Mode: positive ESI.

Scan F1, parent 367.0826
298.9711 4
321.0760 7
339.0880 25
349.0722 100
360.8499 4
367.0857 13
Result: Ion formula probably C20H15O7+. Eluted at 4.1 min.
Annotated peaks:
367.0857: precursor
349.0722: C20H13O6+ (H2O lost)
339.0880: C19H15O6+ (CO lost)
321.0760: C19H13O5+ (CH2O2 lost)

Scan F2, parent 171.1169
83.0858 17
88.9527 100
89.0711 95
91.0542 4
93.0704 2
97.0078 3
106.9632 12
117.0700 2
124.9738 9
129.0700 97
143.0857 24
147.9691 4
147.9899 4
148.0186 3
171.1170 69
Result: Ion formula probably C13H15+. May be an in-source fragment. Eluted at 4.2 min.

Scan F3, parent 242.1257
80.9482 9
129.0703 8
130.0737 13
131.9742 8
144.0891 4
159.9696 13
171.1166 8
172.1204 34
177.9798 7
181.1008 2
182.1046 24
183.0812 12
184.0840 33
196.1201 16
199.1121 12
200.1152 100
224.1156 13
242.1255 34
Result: Ion formula probably C16H17O2+. What was isolated is the M+1 isotope of that ion. Eluted at 4.2 min.

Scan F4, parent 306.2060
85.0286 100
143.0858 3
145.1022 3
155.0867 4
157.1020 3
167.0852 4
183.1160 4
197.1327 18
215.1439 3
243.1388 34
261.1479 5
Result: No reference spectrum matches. Formula candidates: C18H28NO3+ (94% of fragment height). If right, neutral C18H27NO3, [M+H]+. Under C18H28NO3+: peaks explained: 261.1479 C16H21O3+, 243.1388 C16H19O2+, 197.1327 C15H17+, 167.0852 C13H11+, 85.0286 C4H5O2+. Eluted at 4.2 min.

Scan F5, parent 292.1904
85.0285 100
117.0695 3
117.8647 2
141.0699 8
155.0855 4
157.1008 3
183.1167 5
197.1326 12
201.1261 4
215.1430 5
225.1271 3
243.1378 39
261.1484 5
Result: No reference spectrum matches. Formula candidates: C17H26NO3+ (96% of fragment height). If right, neutral C17H25NO3, [M+H]+. Under C17H26NO3+: peaks explained: 261.1484 C16H21O3+, 243.1378 C16H19O2+, 215.1430 C15H19O+, 197.1326 C15H17+, 183.1167 C14H15+, 155.0855 C12H11+, 141.0699 C11H9+, 85.0285 C4H5O2+. Eluted at 4.3 min.

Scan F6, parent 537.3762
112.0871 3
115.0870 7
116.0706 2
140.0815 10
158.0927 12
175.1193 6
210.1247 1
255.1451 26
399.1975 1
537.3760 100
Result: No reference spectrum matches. Formula: undetermined. By mass alone: 140.0815 C6H10N3O+, 116.0706 C5H10NO2+, 115.0870 C5H11N2O+. Eluted at 4.5 min.

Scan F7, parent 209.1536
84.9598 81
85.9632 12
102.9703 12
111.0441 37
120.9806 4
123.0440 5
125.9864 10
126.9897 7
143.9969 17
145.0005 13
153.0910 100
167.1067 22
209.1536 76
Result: C13H21O2+; most likely C13H20O2 as [M+H]+. No structure assigned. Eluted at 4.6 min.
Chance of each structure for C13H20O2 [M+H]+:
2-Butyl-5-propylresorcinol, CCCCc1c(O)cc(CCC)cc1O 0.44
not listed 0.56
Annotated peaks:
209.1536: precursor
167.1067: C10H15O2+ (C3H6 lost)
153.0910: C9H13O2+ (C4H8 lost)
123.0440: C7H7O2+ (C6H14 lost)
111.0441: C6H7O2+ (C7H14 lost)

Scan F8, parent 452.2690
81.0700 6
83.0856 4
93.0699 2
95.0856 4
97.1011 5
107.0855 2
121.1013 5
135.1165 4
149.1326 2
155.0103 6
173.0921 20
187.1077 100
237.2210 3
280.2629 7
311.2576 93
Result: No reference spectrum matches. Formula: undetermined. By mass alone: 121.1013 C9H13+, 81.0700 C6H9+. Eluted at 5.0 min.

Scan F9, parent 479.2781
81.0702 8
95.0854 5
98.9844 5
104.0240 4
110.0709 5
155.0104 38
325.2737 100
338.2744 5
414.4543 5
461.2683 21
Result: Ion formula probably C23H44O8P+. Eluted at 5.1 min.
Annotated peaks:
461.2683: C23H42O7P+ (H2O lost)
325.2737: C20H37O3+
155.0104: C3H8O5P+
98.9844: H4O4P+
95.0854: C7H11+
81.0702: C6H9+

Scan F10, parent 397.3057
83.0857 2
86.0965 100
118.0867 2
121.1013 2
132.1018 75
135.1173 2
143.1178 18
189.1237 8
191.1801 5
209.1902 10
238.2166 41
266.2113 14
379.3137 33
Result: C22H41N2O4+; most likely C22H40N2O4 as [M+H]+. No structure assigned. Eluted at 5.2 min.
Annotated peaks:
266.2113: C16H28NO2+
238.2166: C15H28NO+
209.1902: C14H25O+
191.1801: C14H23+
189.1237: C8H17N2O3+
143.1178: C7H15N2O+
132.1018: C6H14NO2+
86.0965: C5H12N+

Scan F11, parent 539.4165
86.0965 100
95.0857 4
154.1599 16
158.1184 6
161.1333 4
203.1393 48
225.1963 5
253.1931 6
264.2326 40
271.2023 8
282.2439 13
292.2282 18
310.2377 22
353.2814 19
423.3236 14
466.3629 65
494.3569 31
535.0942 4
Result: Ion formula probably C29H55N4O5+. Eluted at 5.3 min.
Annotated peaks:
494.3569: C27H48N3O5+ (C2H7N lost)
466.3629: C26H48N3O4+ (C3H7NO lost)
423.3236: C24H43N2O4+
353.2814: C20H37N2O3+
310.2377: C18H32NO3+
292.2282: C18H30NO2+
282.2439: C17H32NO2+
271.2023: C14H27N2O3+
264.2326: C17H30NO+
225.1963: C13H25N2O+
203.1393: C9H19N2O3+
161.1333: C12H17+
158.1184: C8H16NO2+
154.1599: C10H20N+
86.0965: C5H12N+

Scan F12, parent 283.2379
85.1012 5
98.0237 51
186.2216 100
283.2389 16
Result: C16H31N2O2+; most likely C16H30N2O2 as [M+H]+. No structure assigned. Eluted at 5.3 min.
Annotated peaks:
283.2389: precursor
186.2216: C12H28N+ (C4H3NO2 lost)
98.0237: C4H4NO2+
85.1012: C6H13+

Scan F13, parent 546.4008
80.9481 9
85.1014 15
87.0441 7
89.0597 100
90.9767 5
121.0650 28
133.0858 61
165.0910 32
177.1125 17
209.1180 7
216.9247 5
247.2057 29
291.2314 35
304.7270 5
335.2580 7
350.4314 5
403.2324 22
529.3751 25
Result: Tentatively CCCCCCCCCc1ccc(OCCOCCOCCOCCOCCOCCOCCO)cc1 or a related isomer (C29H52O8, [M+NH4]+). Class: Benzene and substituted derivatives. Eluted at 5.4 min.
Chance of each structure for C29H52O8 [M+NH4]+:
CCCCCCCCCc1ccc(OCCOCCOCCOCCOCCOCCOCCO)cc1 0.22
CCCCCCC(C)(C)c1ccc(OCCOCCOCCOCCOCCOCCOCCO)cc1 0.18
not listed 0.60
Annotated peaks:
529.3751: C29H53O8+ (NH3 lost)
403.2324: C20H35O8+
291.2314: C19H31O2+
247.2057: C17H27O+
209.1180: C12H17O3+
165.0910: C10H13O2+
121.0650: C8H9O+
87.0441: C4H7O2+
85.1014: C6H13+

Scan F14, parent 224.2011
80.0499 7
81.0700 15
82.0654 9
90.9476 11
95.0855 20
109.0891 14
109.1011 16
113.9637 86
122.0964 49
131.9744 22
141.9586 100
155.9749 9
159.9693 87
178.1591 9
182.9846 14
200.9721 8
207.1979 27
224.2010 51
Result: Ion formula probably C14H26NO+. This spectrum alone may not be enough to confirm it. Some main peaks are unassigned, so the spectrum may be mixed. Eluted at 5.5 min.

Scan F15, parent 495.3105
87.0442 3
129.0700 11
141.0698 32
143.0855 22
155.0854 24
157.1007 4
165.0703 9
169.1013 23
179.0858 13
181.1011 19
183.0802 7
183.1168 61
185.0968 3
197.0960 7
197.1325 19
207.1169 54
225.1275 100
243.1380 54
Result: Ion formula probably C31H43O5+. Eluted at 5.5 min.
Annotated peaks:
243.1380: C16H19O2+
225.1275: C16H17O+
207.1169: C16H15+
197.1325: C15H17+
197.0960: C14H13O+
183.1168: C14H15+
183.0802: C13H11O+
181.1011: C14H13+
179.0858: C14H11+
169.1013: C13H13+
165.0703: C13H9+
157.1007: C12H13+
155.0854: C12H11+
143.0855: C11H11+
141.0698: C11H9+
129.0700: C10H9+

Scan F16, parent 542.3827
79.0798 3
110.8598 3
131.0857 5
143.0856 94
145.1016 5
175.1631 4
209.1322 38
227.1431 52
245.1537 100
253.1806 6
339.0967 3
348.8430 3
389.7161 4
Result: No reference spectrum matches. Formula candidates: C33H52NO5+ (79% of fragment height); C26H57NO8P+ (79% of fragment height). By mass alone: 143.0856 C11H11+. Eluted at 5.5 min.

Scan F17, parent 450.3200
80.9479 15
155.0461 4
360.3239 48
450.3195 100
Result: Ion formula probably C24H45NNaO5+. Eluted at 5.5 min.

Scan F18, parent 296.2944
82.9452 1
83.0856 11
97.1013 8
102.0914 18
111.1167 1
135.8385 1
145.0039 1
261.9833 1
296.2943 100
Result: C19H38NO+; most likely C19H37NO as [M+H]+. No structure assigned. Eluted at 5.5 min.
Annotated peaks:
296.2943: precursor
111.1167: C8H15+
102.0914: C5H12NO+
97.1013: C7H13+
83.0856: C6H11+

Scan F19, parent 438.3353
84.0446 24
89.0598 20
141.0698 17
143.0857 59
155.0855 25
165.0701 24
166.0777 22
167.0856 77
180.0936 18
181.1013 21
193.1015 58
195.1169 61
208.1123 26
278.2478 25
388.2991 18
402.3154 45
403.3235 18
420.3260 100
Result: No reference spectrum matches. Formula: undetermined. Mass differences fit H2O to 420.3260, 2 H2O to 402.3154. By mass alone: 155.0855 C12H11+, 143.0857 C11H11+, 141.0698 C11H9+, 89.0598 C4H9O2+, 84.0446 C4H6NO+. Eluted at 5.6 min.

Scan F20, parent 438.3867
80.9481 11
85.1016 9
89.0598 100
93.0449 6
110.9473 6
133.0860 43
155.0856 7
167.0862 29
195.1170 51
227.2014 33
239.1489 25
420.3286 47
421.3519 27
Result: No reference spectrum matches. Formula: undetermined. By mass alone: 155.0856 C12H11+, 93.0449 C5H5N2+, 89.0598 C4H9O2+, 85.1016 C6H13+. Eluted at 5.6 min.

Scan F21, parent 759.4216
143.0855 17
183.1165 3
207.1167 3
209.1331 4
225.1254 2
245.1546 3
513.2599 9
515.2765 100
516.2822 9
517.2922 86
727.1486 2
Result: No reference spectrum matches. Formula candidates: C47H60NaO7+ (94% of fragment height). By mass alone: 143.0855 C11H11+. Eluted at 5.7 min.

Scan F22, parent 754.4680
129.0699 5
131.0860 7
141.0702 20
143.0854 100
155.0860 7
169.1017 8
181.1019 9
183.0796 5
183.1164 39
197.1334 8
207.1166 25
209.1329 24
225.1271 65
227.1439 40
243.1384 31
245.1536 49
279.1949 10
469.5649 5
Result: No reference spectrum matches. Formula candidates: C40H69NO10P+ (95% of fragment height). By mass alone: 169.1017 C13H13+, 155.0860 C12H11+, 143.0854 C11H11+, 141.0702 C11H9+, 131.0860 C10H11+, 129.0699 C10H9+. Eluted at 5.7 min.

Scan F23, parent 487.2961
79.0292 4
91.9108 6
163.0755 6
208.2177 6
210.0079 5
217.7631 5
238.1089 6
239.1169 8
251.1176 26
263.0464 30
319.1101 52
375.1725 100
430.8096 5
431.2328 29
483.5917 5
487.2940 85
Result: [M+H]+ of C29H43O4P; best candidate, uncertain: CC(C)(C)c1cc2c(c(C(C)(C)C)c1)OP(=O)(O)Oc1c(cc(C(C)(C)C)cc1C(C)(C)C)C2. Eluted at 5.7 min.
Chance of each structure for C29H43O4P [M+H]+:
CC(C)(C)c1cc2c(c(C(C)(C)C)c1)OP(=O)(O)Oc1c(cc(C(C)(C)C)cc1C(C)(C)C)C2 0.52
CC(C)(C)c1ccc2c(C(C)(C)C)c1Cc1c(C(C)(C)C)ccc(c1C(C)(C)C)OP(=O)(O)O2 0.04
COP1(=O)Oc2c(cc(C(C)(C)C)cc2C(C)(C)C)-c2cc(C(C)(C)C)cc(C(C)(C)C)c2O1 0.04
CC(C)(C)c1cc2c(c(C(C)(C)C)c1)Cc1c(cc(C(C)(C)C)cc1C(C)(C)C)OP(=O)(O)O2 0.04
not listed 0.36
Annotated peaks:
487.2940: precursor
431.2328: C25H36O4P+ (C4H8 lost)
375.1725: C21H28O4P+
319.1101: C17H20O4P+
263.0464: C13H12O4P+

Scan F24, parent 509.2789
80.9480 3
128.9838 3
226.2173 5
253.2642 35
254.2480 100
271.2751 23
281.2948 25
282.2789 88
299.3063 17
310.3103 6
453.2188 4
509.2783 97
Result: Composition C29H43NaO4P+; not identified further. This ion alone may not settle the call. Eluted at 5.7 min.

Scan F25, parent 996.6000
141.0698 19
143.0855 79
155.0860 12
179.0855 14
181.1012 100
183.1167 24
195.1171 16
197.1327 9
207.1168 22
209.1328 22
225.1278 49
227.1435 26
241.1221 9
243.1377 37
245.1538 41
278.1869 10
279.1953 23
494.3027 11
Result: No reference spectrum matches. Formula: undetermined. By mass alone: 155.0860 C12H11+, 143.0855 C11H11+, 141.0698 C11H9+. Eluted at 5.8 min.

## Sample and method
Source: Pseudomonas sp. 1606
Mass spectrometer: Q Exactive
Study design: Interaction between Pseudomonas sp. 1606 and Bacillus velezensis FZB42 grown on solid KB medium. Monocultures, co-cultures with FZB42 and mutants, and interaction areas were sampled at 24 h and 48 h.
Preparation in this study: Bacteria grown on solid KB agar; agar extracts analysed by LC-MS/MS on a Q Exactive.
Time: 48 h
Title: Pseud Bac interaction
